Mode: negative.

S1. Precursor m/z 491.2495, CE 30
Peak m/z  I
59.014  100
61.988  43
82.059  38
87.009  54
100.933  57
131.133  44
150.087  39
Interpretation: Composition C23H39O11-; not identified further. Another ion of the same compound would help confirm this. Some main peaks are unassigned, so the spectrum may be mixed. The spectrum may be mixed. Retention time: 29.3 min.

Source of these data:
Source: Caenorhabditis elegans
Instrument: Thermo Orbitrap ID-X Tribrid
Study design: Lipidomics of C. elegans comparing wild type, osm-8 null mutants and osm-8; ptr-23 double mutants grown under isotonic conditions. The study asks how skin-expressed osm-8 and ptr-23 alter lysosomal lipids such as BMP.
Medium: NGM plates with OP50, 51 mM NaCl
Method: negative mode lipidomics, C18
Genotype: wild type
Time: day 1 adult
Material: whole worms (day 1 adults)
Title: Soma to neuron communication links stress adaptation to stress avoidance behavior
